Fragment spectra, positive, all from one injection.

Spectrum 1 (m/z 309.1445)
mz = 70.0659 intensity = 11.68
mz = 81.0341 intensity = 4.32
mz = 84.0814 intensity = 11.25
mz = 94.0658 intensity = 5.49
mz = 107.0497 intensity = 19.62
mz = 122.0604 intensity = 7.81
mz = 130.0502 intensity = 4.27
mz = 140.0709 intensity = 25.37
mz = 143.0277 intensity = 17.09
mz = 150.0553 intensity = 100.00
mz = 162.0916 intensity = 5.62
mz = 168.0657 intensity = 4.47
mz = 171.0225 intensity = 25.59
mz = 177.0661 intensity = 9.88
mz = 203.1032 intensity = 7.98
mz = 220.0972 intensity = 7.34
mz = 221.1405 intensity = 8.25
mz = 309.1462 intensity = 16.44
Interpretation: Tentative composition C15H21N2O5+. (p = 0.51). Retention 1.4 min.
Peaks: 70.0659 = C4H8N+; 81.0341 = C5H5O+; 84.0814 = C5H10N+; 94.0658 = C6H8N+; 107.0497 = C7H7O+; 122.0604 = C7H8NO+; 130.0502 = C5H8NO3+; 140.0709 = C7H10NO2+; 150.0553 = C8H8NO2+; 162.0916 = C10H12NO+; 168.0657 = C8H10NO3+; 177.0661 = C9H9N2O2+; 203.1032 = C8H15N2O4+; 220.0972 = C12H14NO3+ loss of C3H7NO2; 309.1462 = C15H21N2O5+ precursor

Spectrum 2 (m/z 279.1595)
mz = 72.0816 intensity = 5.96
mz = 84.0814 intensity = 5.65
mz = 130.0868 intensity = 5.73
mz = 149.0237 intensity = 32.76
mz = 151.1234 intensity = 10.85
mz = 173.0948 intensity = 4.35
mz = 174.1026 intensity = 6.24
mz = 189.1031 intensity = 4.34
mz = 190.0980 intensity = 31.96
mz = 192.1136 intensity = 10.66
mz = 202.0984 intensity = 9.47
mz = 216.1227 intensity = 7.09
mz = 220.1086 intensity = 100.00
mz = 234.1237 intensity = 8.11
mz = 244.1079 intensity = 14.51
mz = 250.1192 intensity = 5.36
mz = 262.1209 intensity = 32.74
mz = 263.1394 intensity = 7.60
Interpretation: Likely formula C16H22O4 ([M+H]+, ion C16H23O4+). Retention 1.4 min.

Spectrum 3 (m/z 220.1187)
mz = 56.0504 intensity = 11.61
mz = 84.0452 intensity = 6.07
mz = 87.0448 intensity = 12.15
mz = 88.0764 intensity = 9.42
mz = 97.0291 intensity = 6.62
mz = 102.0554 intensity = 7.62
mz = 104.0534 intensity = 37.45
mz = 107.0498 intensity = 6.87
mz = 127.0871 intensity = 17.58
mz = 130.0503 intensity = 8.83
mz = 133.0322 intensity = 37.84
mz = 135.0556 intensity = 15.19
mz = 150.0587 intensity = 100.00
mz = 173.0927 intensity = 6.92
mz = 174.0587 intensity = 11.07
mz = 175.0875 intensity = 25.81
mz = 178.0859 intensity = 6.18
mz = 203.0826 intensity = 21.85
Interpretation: Fragments with one fitting formula: 173.0927 C7H13N2O3+, 130.0503 C5H8NO3+, 127.0871 C6H11N2O+, 102.0554 C4H8NO2+, 88.0764 C4H10NO+, 87.0448 C4H7O2+, 84.0452 C4H6NO+. Formula: undetermined. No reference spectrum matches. Retention 1.5 min.

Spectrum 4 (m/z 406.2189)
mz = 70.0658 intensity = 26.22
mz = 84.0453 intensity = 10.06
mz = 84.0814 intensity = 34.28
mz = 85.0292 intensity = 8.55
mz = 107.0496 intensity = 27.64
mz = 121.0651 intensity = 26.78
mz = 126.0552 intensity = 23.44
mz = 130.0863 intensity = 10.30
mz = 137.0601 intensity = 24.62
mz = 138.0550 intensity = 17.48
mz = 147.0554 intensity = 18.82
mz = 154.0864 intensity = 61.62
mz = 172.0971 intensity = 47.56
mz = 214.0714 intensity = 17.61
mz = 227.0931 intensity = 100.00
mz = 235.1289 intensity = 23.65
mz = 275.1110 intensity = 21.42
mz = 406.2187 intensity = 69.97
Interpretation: Fragments with one fitting formula: 172.0971 C8H14NO3+, 154.0864 C8H12NO2+, 126.0552 C6H8NO2+, 121.0651 C8H9O+, 107.0496 C7H7O+, 85.0292 C4H5O2+, 84.0814 C5H10N+, 70.0658 C4H8N+. Possible markers: 84.0814 (lysine or pipecolate immonium), 70.0658 (proline immonium). Formula: undetermined. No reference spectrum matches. Retention 1.5 min.

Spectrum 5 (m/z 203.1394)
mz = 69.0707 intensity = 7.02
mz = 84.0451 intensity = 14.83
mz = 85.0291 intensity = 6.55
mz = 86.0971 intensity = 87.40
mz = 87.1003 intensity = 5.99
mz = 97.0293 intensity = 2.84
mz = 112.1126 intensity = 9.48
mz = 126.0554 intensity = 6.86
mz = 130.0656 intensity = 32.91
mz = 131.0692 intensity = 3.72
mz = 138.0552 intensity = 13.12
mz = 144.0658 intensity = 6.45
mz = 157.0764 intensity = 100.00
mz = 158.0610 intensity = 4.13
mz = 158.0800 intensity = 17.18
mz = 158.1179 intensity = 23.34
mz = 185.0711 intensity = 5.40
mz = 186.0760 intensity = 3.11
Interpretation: Tentative composition C9H19N2O3+. This spectrum alone may not be enough to confirm it. Retention 1.5 min.

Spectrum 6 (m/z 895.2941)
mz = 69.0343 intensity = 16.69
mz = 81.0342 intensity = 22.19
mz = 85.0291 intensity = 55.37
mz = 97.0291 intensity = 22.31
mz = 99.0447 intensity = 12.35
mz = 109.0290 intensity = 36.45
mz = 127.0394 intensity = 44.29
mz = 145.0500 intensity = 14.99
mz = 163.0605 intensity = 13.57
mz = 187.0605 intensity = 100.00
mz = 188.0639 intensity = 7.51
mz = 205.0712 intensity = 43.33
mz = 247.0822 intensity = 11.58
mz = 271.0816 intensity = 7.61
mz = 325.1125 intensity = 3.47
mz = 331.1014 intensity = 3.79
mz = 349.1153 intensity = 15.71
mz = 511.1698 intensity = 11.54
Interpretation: Fragments with one fitting formula: 145.0500 C6H9O4+, 127.0394 C6H7O3+, 109.0290 C6H5O2+, 99.0447 C5H7O2+, 97.0291 C5H5O2+, 85.0291 C4H5O2+, 81.0342 C5H5O+, 69.0343 C4H5O+. Formula: undetermined. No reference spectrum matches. Retention 1.5 min.

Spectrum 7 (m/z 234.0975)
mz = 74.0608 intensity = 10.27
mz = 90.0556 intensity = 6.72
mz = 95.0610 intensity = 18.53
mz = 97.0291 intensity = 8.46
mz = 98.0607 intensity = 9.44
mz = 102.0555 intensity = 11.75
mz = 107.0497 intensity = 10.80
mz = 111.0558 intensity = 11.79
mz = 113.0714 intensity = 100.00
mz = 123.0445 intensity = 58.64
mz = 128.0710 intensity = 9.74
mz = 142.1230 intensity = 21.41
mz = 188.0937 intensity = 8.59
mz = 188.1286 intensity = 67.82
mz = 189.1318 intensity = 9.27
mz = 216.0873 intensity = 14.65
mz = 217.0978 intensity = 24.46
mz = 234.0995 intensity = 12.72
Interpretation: Tentative composition C9H16NO6+. Much of the strong signal is not assigned to this ion. Retention 1.6 min.

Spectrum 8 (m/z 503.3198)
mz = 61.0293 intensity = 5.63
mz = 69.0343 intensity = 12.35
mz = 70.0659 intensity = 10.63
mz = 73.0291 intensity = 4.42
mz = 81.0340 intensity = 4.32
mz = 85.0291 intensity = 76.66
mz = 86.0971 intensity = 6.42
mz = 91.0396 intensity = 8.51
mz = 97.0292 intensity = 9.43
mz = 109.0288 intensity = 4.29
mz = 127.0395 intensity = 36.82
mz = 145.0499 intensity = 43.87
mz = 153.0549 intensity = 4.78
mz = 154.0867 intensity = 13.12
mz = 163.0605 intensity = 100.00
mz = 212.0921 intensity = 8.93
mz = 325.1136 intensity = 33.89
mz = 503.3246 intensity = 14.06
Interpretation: Fragments with one fitting formula: 163.0605 C6H11O5+, 154.0867 C8H12NO2+, 145.0499 C6H9O4+, 127.0395 C6H7O3+, 97.0292 C5H5O2+, 91.0396 C3H7O3+, 86.0971 C5H12N+, 85.0291 C4H5O2+, 69.0343 C4H5O+. Possible markers: 163.0605 (hexose oxonium). Formula: undetermined. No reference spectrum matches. Retention 1.6 min.

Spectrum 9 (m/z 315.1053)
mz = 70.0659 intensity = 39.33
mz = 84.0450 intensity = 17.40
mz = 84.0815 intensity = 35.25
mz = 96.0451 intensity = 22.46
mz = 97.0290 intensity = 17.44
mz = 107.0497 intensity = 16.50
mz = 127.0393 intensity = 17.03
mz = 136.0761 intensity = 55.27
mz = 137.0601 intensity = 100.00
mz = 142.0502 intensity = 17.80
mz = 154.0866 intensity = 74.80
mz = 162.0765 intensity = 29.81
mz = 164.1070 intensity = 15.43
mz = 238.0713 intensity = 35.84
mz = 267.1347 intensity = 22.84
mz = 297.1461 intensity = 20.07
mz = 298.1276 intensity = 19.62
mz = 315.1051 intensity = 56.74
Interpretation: Fragments with one fitting formula: 154.0866 C8H12NO2+, 142.0502 C6H8NO3+, 136.0761 C8H10NO+, 127.0393 C6H7O3+, 107.0497 C7H7O+, 97.0290 C5H5O2+, 96.0451 C5H6NO+, 84.0815 C5H10N+, 84.0450 C4H6NO+, 70.0659 C4H8N+. Possible markers: 136.0761 (tyrosine immonium), 84.0815 (lysine or pipecolate immonium), 84.0450 (glutamate or glutamine fragment). Formula: undetermined. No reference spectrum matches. Retention 1.7 min.

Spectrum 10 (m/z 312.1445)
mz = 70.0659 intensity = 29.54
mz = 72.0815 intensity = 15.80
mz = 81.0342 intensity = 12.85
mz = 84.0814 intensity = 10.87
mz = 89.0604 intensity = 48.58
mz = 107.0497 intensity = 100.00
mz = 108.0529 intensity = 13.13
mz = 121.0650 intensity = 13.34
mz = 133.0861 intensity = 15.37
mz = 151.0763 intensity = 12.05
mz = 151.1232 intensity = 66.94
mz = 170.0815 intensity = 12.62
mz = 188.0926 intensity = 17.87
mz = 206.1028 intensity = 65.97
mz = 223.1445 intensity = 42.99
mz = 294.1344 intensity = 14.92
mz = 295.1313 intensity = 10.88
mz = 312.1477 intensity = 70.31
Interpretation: Losses from the precursor: H2O to 294.1344. Fragments with one fitting formula: 170.0815 C8H12NO3+, 151.1232 C9H15N2+, 151.0763 C9H11O2+, 133.0861 C6H13O3+, 121.0650 C8H9O+, 107.0497 C7H7O+, 89.0604 C4H9O2+, 84.0814 C5H10N+, 81.0342 C5H5O+, 72.0815 C4H10N+, 70.0659 C4H8N+. Possible markers: 133.0861 (polyethylene glycol unit), 89.0604 (polyethylene glycol unit), 70.0659 (proline immonium). Formula: undetermined. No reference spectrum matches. Retention 1.7 min.

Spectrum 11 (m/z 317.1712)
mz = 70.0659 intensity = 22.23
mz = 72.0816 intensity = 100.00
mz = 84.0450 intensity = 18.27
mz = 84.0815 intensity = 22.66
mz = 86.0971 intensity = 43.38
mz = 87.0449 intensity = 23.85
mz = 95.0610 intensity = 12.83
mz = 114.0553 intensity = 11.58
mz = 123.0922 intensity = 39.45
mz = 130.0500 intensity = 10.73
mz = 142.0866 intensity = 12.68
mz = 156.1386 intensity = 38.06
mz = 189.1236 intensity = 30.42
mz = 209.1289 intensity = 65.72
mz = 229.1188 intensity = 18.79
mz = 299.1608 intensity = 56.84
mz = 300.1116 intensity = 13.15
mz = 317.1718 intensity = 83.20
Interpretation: Likely formula C14H24N2O6 ([M+H]+, ion C14H25N2O6+). (p = 0.79). Retention 1.7 min.
Peaks: 70.0659 = C4H8N+; 72.0816 = C4H10N+; 84.0450 = C4H6NO+; 84.0815 = C5H10N+; 86.0971 = C5H12N+; 87.0449 = C4H7O2+; 95.0610 = C5H7N2+; 114.0553 = C5H8NO2+; 123.0922 = C7H11N2+; 130.0500 = C5H8NO3+; 142.0866 = C7H12NO2+; 156.1386 = C9H18NO+; 189.1236 = C8H17N2O3+; 209.1289 = C11H17N2O2+; 229.1188 = C10H17N2O4+ loss of C4H8O2; 299.1608 = C14H23N2O5+ loss of H2O; 317.1718 = C14H25N2O6+ precursor

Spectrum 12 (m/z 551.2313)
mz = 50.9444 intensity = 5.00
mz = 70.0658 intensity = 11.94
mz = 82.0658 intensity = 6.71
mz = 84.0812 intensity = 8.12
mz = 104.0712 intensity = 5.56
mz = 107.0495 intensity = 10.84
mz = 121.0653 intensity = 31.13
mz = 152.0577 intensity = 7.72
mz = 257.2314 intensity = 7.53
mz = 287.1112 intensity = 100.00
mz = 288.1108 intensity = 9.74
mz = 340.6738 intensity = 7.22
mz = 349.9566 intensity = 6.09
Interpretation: Fragments with one fitting formula: 121.0653 C8H9O+, 107.0495 C7H7O+, 104.0712 C4H10NO2+, 84.0812 C5H10N+, 82.0658 C5H8N+, 70.0658 C4H8N+. Formula: undetermined. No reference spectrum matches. Retention 1.9 min.

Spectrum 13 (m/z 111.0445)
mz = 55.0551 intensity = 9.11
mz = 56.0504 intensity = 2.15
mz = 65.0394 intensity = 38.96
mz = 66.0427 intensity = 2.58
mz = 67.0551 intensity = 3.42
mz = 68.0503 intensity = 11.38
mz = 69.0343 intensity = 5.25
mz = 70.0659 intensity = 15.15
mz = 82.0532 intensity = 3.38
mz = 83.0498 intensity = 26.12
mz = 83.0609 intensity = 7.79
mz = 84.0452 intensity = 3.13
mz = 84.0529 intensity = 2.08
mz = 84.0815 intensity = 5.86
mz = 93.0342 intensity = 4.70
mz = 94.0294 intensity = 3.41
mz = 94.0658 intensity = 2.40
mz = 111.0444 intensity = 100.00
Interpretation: Losses from the precursor: H2O to 93.0342, CO to 83.0498, C2H2O to 69.0343, CH2O2 to 65.0394. Fragments with one fitting formula: 93.0342 C6H5O+, 83.0498 C5H7O+. Formula: undetermined. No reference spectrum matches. Retention 1.9 min.

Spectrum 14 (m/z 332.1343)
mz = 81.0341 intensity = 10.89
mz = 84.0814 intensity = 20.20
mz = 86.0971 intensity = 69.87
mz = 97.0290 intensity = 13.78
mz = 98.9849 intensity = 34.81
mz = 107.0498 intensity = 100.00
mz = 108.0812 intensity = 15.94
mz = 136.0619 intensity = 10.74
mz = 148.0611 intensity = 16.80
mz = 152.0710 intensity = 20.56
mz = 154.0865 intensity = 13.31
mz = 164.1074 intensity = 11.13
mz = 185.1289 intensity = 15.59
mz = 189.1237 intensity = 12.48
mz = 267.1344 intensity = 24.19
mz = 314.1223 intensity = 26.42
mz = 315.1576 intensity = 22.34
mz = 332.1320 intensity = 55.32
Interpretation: Losses from the precursor: C6H12O6 to 152.0710. Fragments with one fitting formula: 164.1074 C10H14NO+, 154.0865 C8H12NO2+, 152.0710 C8H10NO2+, 148.0611 C5H10NO4+, 136.0619 C5H6N5+, 108.0812 C7H10N+, 107.0498 C7H7O+, 97.0290 C5H5O2+, 86.0971 C5H12N+, 84.0814 C5H10N+, 81.0341 C5H5O+. Possible markers: 86.0971 (leucine or isoleucine immonium), 84.0814 (lysine or pipecolate immonium). Formula: undetermined. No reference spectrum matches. Retention 2.0 min.

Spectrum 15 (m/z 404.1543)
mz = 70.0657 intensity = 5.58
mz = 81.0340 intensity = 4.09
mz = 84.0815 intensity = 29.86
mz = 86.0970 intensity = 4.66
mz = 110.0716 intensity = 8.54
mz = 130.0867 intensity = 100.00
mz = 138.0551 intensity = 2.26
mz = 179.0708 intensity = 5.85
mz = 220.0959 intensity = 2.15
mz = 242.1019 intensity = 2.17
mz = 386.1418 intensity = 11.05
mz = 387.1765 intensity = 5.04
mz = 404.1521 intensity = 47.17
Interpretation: Fragments with one fitting formula: 130.0867 C6H12NO2+, 110.0716 C5H8N3+, 84.0815 C5H10N+, 70.0657 C4H8N+. Possible markers: 84.0815 (lysine or pipecolate immonium). Formula candidates: C16H23N5NaO6+ (score 0.28, explains 86%). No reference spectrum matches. Retention 2.0 min.

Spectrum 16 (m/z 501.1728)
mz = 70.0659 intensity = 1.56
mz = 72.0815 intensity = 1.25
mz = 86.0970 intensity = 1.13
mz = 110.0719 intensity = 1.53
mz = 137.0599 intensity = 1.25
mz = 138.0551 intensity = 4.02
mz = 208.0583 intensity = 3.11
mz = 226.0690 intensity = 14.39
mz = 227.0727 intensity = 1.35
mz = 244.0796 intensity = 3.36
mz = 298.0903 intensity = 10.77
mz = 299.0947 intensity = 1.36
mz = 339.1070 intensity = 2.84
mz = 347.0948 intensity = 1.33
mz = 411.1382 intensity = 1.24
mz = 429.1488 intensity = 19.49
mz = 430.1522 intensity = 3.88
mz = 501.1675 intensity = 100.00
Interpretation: Fragments with one fitting formula: 138.0551 C7H8NO2+, 110.0719 C5H8N3+, 86.0970 C5H12N+, 72.0815 C4H10N+, 70.0659 C4H8N+. Formula: undetermined. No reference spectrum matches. Retention 2.1 min.

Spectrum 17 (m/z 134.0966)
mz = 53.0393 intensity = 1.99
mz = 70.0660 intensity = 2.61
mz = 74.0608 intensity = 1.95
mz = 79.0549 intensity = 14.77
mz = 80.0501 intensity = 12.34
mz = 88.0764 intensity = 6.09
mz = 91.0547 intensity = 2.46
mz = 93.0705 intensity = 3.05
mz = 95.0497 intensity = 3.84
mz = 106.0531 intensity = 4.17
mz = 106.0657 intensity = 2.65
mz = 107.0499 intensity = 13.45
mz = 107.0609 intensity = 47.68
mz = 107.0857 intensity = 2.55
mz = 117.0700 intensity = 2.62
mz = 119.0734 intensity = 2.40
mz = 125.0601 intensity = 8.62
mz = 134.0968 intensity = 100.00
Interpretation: Composition C9H12N+; not identified further. Retention 2.2 min.

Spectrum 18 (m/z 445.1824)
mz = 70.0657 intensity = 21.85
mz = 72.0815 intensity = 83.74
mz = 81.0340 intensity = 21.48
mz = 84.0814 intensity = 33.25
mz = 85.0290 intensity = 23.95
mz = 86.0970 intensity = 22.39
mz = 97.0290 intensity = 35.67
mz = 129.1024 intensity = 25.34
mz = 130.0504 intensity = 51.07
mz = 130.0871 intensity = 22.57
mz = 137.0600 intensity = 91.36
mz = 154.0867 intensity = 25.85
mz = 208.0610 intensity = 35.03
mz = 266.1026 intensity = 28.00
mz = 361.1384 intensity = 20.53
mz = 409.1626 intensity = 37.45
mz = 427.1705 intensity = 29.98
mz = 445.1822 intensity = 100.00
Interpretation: Losses from the precursor: 2 H2O to 409.1626. Formula candidates: C19H29N2O10+ (score 0.74, explains 95%). Top candidate: [M+H]+ of C19H28N2O10. Under C19H29N2O10+: assigned ions: 409.1626 C19H25N2O8+, 266.1026 C13H16NO5+, 208.0610 C10H10NO4+, 154.0867 C8H12NO2+, 137.0600 C8H9O2+, 130.0871 C6H12NO2+, 130.0504 C5H8NO3+, 129.1024 C6H13N2O+, 97.0290 C5H5O2+, 86.0970 C5H12N+, 85.0290 C4H5O2+, 84.0814 C5H10N+, 81.0340 C5H5O+, 72.0815 C4H10N+, 70.0657 C4H8N+. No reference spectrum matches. Retention 2.2 min.

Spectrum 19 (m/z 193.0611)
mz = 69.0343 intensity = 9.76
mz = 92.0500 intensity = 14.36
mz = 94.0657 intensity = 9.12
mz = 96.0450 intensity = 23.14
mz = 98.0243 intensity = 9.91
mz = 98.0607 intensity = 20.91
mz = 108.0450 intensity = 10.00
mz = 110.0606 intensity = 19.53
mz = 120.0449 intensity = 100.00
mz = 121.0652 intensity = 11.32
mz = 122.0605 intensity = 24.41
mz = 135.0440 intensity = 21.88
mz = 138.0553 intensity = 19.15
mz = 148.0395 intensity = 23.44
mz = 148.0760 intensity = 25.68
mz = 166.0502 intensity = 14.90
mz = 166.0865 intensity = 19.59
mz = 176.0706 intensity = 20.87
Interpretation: Losses from the precursor: HCN to 166.0502, CH3NO to 148.0395. Formula candidates: C9H9N2O3+ (score 0.57, explains 78%). Top candidate: [M+H]+ of C9H8N2O3. Under C9H9N2O3+: peaks explained: 166.0502 C8H8NO3+, 148.0395 C8H6NO2+, 138.0553 C7H8NO2+, 135.0440 C8H7O2+, 122.0605 C7H8NO+, 121.0652 C8H9O+, 120.0449 C7H6NO+, 110.0606 C6H8NO+, 108.0450 C6H6NO+, 98.0243 C4H4NO2+, 96.0450 C5H6NO+, 94.0657 C6H8N+, 92.0500 C6H6N+, 69.0343 C4H5O+. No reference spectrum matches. Retention 2.2 min.

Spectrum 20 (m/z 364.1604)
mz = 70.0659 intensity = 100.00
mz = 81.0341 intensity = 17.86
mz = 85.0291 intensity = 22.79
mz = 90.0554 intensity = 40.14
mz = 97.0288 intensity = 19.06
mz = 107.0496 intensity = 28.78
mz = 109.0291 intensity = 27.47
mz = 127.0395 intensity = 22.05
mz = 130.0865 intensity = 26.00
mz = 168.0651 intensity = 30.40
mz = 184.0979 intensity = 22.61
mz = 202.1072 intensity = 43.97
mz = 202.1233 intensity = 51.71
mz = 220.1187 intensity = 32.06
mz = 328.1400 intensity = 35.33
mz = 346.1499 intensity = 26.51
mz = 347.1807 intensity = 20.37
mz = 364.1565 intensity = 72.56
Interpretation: Losses from the precursor: H2O to 346.1499, 2 H2O to 328.1400, C6H10O5 to 202.1072, C6H12O6 to 184.0979. Fragments with one fitting formula: 130.0865 C6H12NO2+, 127.0395 C6H7O3+, 109.0291 C6H5O2+, 107.0496 C7H7O+, 97.0288 C5H5O2+, 90.0554 C3H8NO2+, 85.0291 C4H5O2+, 81.0341 C5H5O+, 70.0659 C4H8N+. Possible markers: 70.0659 (proline immonium). Formula: undetermined. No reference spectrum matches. Retention 2.3 min.

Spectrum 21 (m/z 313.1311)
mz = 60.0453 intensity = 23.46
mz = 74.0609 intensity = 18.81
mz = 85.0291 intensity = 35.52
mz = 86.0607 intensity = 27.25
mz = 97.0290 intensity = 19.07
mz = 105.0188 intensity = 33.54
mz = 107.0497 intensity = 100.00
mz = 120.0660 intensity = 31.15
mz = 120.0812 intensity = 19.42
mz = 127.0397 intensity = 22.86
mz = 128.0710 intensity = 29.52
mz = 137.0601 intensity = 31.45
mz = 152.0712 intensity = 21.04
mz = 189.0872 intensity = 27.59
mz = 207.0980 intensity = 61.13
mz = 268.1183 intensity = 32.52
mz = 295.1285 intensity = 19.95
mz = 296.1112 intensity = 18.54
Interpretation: Fragments with one fitting formula: 152.0712 C8H10NO2+, 128.0710 C6H10NO2+, 127.0397 C6H7O3+, 120.0812 C8H10N+, 120.0660 C4H10NO3+, 107.0497 C7H7O+, 105.0188 C3H5O4+, 97.0290 C5H5O2+, 86.0607 C4H8NO+, 85.0291 C4H5O2+, 74.0609 C3H8NO+. Possible markers: 120.0812 (phenylalanine immonium). Formula: undetermined. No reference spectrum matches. Retention 2.4 min.

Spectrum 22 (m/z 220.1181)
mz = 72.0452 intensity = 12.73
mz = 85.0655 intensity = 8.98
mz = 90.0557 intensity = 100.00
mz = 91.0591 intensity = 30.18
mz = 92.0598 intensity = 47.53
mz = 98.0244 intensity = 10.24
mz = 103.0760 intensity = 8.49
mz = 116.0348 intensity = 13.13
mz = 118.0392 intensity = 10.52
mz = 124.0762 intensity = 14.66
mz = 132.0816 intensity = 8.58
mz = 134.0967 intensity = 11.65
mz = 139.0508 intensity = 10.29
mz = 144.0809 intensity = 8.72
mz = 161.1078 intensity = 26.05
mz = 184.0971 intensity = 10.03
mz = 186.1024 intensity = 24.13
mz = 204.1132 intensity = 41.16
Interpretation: [M+H]+ of C9H17NO5; best candidate, uncertain: pantothenic acid, CC(C)(CO)C(O)C(=O)NCCC(=O)O. Retention 2.7 min.

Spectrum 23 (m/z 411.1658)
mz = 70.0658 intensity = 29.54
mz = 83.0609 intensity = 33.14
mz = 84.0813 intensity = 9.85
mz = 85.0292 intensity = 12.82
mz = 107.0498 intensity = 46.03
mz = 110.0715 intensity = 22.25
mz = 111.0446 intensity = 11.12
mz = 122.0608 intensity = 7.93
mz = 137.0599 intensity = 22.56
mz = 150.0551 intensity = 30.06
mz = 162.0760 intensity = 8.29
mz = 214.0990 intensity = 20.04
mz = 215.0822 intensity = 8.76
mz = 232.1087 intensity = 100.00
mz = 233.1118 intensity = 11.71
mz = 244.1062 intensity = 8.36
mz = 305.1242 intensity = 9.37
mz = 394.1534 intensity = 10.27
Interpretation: Fragments with one fitting formula: 122.0608 C7H8NO+, 111.0446 C6H7O2+, 110.0715 C5H8N3+, 107.0498 C7H7O+, 85.0292 C4H5O2+, 84.0813 C5H10N+, 83.0609 C4H7N2+, 70.0658 C4H8N+. Possible markers: 110.0715 (histidine immonium), 70.0658 (proline immonium). Formula: undetermined. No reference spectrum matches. Retention 2.8 min.

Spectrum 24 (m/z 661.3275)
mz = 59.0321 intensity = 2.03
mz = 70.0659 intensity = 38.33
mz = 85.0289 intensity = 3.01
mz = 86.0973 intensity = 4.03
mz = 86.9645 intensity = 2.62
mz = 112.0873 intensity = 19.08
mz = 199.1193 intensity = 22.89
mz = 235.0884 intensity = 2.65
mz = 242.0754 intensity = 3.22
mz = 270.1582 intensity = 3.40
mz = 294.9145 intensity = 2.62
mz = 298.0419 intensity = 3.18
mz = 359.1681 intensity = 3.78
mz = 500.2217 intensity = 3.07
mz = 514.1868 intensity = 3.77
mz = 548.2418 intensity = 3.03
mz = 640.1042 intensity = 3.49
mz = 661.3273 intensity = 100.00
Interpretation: Fragments with one fitting formula: 112.0873 C5H10N3+, 86.0973 C5H12N+, 85.0289 C4H5O2+. Formula: undetermined. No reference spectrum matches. Retention 2.8 min.

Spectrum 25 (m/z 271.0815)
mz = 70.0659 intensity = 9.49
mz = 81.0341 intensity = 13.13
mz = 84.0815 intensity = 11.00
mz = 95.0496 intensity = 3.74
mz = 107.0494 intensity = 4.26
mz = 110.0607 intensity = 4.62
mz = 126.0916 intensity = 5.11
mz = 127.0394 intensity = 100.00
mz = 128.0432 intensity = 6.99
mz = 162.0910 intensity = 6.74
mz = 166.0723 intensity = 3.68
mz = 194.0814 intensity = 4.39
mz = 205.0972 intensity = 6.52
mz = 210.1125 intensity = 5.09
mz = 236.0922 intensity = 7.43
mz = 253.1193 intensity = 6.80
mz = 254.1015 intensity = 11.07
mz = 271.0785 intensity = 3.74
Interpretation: Fragments with one fitting formula: 127.0394 C6H7O3+, 84.0815 C5H10N+, 81.0341 C5H5O+, 70.0659 C4H8N+. Formula: undetermined. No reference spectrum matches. Retention 2.8 min.

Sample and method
Species: Cyrtopodium glutiniferum
Mass spectrometer: Q Exactive Plus
Preparation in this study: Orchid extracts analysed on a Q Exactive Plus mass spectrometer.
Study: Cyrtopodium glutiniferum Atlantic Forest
